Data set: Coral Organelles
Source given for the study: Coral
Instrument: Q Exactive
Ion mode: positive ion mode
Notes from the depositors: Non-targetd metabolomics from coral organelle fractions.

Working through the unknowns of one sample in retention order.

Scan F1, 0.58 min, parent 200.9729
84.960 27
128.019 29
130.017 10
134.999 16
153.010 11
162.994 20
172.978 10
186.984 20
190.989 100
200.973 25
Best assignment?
Probably not a sample metabolite as such: calcium adduct ion, CaC8H3NO3+. This scan alone may not settle the call.

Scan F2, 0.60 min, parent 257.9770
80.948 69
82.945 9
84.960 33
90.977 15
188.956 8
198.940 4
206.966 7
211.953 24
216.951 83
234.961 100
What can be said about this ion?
Reads as inorganic or metal-containing ion.

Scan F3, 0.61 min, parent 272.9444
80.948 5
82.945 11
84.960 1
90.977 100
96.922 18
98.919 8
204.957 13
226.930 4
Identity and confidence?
Reads as inorganic or metal-containing ion.

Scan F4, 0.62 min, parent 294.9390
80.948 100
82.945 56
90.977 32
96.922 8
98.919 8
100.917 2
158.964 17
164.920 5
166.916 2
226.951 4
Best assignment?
Reads as inorganic or metal-containing ion.

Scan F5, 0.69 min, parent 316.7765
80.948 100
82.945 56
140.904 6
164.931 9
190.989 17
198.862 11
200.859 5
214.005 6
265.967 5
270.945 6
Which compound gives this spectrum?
Reads as inorganic or metal-containing ion.

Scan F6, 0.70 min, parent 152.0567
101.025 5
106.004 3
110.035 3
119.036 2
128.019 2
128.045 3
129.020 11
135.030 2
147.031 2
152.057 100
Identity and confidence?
The ion is C5H6N5O+.

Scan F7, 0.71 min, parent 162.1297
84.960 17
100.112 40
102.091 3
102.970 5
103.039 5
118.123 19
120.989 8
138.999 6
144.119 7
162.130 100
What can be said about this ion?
Precursor loses H2O to 144.119. Small ions: 100.112 C6H14N+. No confident formula. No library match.

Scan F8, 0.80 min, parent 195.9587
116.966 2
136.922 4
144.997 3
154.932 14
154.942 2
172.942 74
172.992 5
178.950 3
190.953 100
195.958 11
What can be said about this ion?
Reads as inorganic or metal-containing ion.

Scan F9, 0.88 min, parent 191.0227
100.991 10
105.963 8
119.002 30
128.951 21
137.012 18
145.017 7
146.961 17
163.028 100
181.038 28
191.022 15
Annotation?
Reads as metal adduct ion.

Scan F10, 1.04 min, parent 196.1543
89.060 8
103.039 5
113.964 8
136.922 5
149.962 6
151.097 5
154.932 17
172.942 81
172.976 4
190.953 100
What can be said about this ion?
Reads as inorganic or metal-containing ion.

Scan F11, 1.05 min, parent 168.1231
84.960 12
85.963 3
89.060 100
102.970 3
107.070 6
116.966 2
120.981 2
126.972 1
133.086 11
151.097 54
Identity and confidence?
[M+NH4]+ of C6H14O4, probably Triethylene glycol, OCCOCCOCCO. Class: Organooxygen compounds.
Chance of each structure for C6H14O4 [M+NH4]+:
- Triethylene glycol, OCCOCCOCCO (0.81)
- none of these (0.19)
Peak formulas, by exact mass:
- 89.060 = C4H9O2+ from *CCOCCO
- 107.070 = C4H11O3+ from *OCCOCCO
- 133.086 = C6H13O3+ loss of H2O + NH3
- 151.097 = C6H15O4+ loss of NH3

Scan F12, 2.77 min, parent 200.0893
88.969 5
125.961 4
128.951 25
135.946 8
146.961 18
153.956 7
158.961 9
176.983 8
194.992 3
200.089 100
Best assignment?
Reads as inorganic or metal-containing ion.

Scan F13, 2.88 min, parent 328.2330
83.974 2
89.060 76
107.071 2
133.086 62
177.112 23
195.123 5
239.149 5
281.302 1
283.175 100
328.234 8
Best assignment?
Tentatively CCOCCOCCOCCOCCOCCOCCO (C14H30O7, [M+NH4]+). Class: Organooxygen compounds.
Chance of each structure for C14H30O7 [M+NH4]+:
- CCOCCOCCOCCOCCOCCOCCO (0.63)
- none of these (0.37)
Peak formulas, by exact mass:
- 89.060 = C4H9O2+
- 133.086 = C6H13O3+
- 177.112 = C8H17O4+
- 195.123 = C8H19O5+
- 239.149 = C10H23O6+ loss of C4H11NO
- 283.175 = C12H27O7+ loss of C2H7N
- 328.234 = precursor

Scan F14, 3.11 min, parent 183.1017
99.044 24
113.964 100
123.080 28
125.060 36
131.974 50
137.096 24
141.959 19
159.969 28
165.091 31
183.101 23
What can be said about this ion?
Likely formula C10H14O3 ([M+H]+, ion C10H15O3+).

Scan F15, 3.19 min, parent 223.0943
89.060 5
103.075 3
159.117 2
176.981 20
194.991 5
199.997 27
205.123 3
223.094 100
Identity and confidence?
Tentative composition C10H16NaO4+.

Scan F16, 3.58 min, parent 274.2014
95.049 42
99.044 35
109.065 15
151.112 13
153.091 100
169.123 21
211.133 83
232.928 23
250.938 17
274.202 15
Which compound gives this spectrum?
Likely formula C14H24O4 ([M+NH4]+, ion C14H28NO4+). This scan alone may not settle the call.
Peak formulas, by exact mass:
- 95.049 = C6H7O+
- 99.044 = C5H7O2+
- 109.065 = C7H9O+
- 169.123 = C10H17O2+
- 211.133 = C12H19O3+ loss of C2H9NO
- 274.202 = precursor

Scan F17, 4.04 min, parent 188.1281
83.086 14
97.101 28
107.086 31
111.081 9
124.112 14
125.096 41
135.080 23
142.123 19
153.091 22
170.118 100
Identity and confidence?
Tentatively 9-amino-9-oxononanoic acid, NC(=O)CCCCCCCC(=O)O (C9H17NO3, [M+H]+). Class: Fatty Acyls.
Chance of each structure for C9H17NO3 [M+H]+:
- 9-amino-9-oxononanoic acid, NC(=O)CCCCCCCC(=O)O (0.53)
- 8-amino-7-oxononanoic acid, CC(N)C(=O)CCCCCC(=O)O (0.07)
- 8-amino-2-methyl-8-oxooctanoic acid, CC(CCCCCC(N)=O)C(=O)O (0.05)
- none of these (0.35)
Peak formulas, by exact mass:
- 83.086 = C6H11+
- 97.101 = C7H13+ loss of C2H5NO3
- 107.086 = C8H11+ loss of CH7NO3
- 111.081 = C7H11O+ loss of C2H7NO2
- 124.112 = C8H14N+ loss of CH2O2 + H2O
- 125.096 = C8H13O+ loss of CH5NO2
- 135.080 = C9H11O+ loss of 2 H2O + NH3
- 142.123 = C8H16NO+ loss of CH2O2
- 153.091 = C9H13O2+ loss of H2O + NH3
- 170.118 = C9H16NO2+ loss of H2O

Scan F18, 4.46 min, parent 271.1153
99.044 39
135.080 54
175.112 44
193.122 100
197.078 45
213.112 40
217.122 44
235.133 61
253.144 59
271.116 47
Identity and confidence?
Tentative composition C11H20NaO6+. This ion alone may not settle the call.
Peak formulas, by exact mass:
- 99.044 = C5H7O2+
- 135.080 = C9H11O+
- 197.078 = C8H14NaO4+ loss of C3H6O2
- 213.112 = C11H17O4+ loss of H3NaO2
- 271.116 = precursor

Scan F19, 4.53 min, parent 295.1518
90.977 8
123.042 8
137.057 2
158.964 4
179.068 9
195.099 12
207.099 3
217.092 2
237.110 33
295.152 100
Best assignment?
Tentative composition C14H24NaO5+.
Peak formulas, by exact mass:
- 195.099 = C9H16NaO3+
- 207.099 = C10H16NaO3+ loss of C4H8O2
- 237.110 = C11H18NaO4+ loss of C3H6O
- 295.152 = precursor

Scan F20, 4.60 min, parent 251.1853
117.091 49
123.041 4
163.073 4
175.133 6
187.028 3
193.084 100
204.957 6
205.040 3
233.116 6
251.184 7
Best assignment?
Tentative composition C12H27O5+. The call may need more than this one scan.

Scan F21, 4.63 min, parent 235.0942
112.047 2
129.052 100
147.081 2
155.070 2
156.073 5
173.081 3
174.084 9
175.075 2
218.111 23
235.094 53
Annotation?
Likely formula C11H16O4 ([M+Na]+, ion C11H16NaO4+). Class: Benzene and substituted derivatives.
Peak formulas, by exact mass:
- 129.052 = C4H10NaO3+
- 235.094 = precursor

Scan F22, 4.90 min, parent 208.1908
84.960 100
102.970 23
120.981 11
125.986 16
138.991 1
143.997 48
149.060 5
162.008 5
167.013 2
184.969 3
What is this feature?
Tentative composition C10H26NO3+. The call may need more than this one scan. Some main peaks are unassigned, so the spectrum may be mixed.

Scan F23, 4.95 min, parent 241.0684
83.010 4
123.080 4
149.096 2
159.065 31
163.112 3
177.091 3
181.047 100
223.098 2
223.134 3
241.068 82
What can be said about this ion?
[M+Na]+ of C9H14O6, probably triacetin, CC(=O)OCC(COC(C)=O)OC(C)=O. Class: Glycerolipids.
Chance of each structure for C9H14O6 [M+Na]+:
- triacetin, CC(=O)OCC(COC(C)=O)OC(C)=O (0.89)
- none of these (0.11)
Peak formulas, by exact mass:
- 159.065 = C7H11O4+ loss of C2H3NaO2
- 181.047 = C7H10NaO4+ loss of C2H4O2
- 241.068 = precursor

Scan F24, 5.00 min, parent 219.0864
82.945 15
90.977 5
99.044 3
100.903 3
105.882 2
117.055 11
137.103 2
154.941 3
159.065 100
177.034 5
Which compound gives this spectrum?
[M+H]+ of C9H14O6, probably triacetin, CC(=O)OCC(COC(C)=O)OC(C)=O.
Chance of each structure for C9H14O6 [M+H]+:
- triacetin, CC(=O)OCC(COC(C)=O)OC(C)=O (0.71)
- 2,2-diacetyloxypropyl acetate, CC(=O)OCC(C)(OC(C)=O)OC(C)=O (0.07)
- 1,1-diacetyloxypropan-2-yl acetate, CC(=O)OC(C)C(OC(C)=O)OC(C)=O (0.07)
- [2-acetyloxy-2-(2-oxopropoxy)ethyl] acetate, CC(=O)COC(COC(C)=O)OC(C)=O (0.03)
- none of these (0.12)
Peak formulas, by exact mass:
- 117.055 = C5H9O3+
- 159.065 = C7H11O4+ loss of C2H4O2

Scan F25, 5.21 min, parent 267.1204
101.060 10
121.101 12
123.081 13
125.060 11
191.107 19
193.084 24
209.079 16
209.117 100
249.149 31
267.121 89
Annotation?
Tentative composition C12H20NaO5+.
Peak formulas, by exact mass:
- 101.060 = C5H9O2+
- 121.101 = C9H13+
- 125.060 = C7H9O2+
- 191.107 = C12H15O2+ loss of H5NaO3
- 193.084 = C9H14NaO3+ loss of C3H6O2
- 209.079 = C9H14NaO4+ loss of C3H6O
- 209.117 = C12H17O3+ loss of H3NaO2
- 267.121 = precursor

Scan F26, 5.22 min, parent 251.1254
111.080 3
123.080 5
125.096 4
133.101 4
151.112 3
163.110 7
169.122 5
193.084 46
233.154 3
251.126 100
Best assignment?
Likely formula C12H20O4 ([M+Na]+, ion C12H20NaO4+). This scan alone may not settle the call.
Peak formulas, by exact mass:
- 111.080 = C7H11O+
- 125.096 = C8H13O+
- 133.101 = C10H13+
- 151.112 = C10H15O+
- 163.110 = C9H16NaO+ loss of C3H4O3
- 169.122 = C10H17O2+ loss of C2H3NaO2
- 193.084 = C9H14NaO3+ loss of C3H6O
- 251.126 = precursor

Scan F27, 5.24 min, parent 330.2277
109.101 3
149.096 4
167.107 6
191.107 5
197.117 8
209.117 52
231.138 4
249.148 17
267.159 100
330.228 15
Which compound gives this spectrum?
[M+NH4]+ of C17H28O5, probably Arteether, CCOC1OC2OC3(C)CCC4C(C)CCC(C1C)C24OO3. Class: Prenol lipids.
Chance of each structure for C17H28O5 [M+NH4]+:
- Arteether, CCOC1OC2OC3(C)CCC4C(C)CCC(C1C)C24OO3 (0.86)
- none of these (0.14)
Peak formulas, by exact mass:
- 149.096 = C10H13O+
- 167.107 = C10H15O2+
- 197.117 = C11H17O3+
- 249.148 = C15H21O3+ loss of C2H11NO2
- 267.159 = C15H23O4+ from *C1OC2OC3(C)CCC4C(C)CCC(C1C)C24OO3
- 330.228 = precursor

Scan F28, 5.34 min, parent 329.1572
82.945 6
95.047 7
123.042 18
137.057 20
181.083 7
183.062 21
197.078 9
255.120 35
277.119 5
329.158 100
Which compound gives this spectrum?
Likely formula C14H26O7 ([M+Na]+, ion C14H26NaO7+).
Peak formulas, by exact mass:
- 95.047 = C4H8NaO+
- 181.083 = C8H14NaO3+
- 183.062 = C7H12NaO4+
- 197.078 = C8H14NaO4+
- 255.120 = C11H20NaO5+ loss of C3H6O2
- 329.158 = precursor

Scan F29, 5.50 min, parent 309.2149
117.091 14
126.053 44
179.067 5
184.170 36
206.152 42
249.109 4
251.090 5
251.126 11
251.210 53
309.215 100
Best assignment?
Tentatively carboxymethyl-dimethyl-[3-(octanoylamino)propyl]azanium, CCCCCCCC(=O)NCCC[N+](C)(C)CC(=O)[O-] (C15H30N2O3, [M+Na]+). Class: Carboxylic acids and derivatives.
Chance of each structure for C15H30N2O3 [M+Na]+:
- carboxymethyl-dimethyl-[3-(octanoylamino)propyl]azanium, CCCCCCCC(=O)NCCC[N+](C)(C)CC(=O)[O-] (0.68)
- none of these (0.32)
Peak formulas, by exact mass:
- 117.091 = C6H13O2+
- 126.053 = C4H9NNaO2+
- 184.170 = C11H22NO+
- 206.152 = C11H21NNaO+
- 251.210 = C13H28N2NaO+ loss of C2H2O2
- 309.215 = precursor

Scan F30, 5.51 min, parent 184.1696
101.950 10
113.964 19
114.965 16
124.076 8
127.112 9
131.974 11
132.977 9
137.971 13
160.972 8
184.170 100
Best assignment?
Tentative composition C11H22NO+. This scan alone may not settle the call.
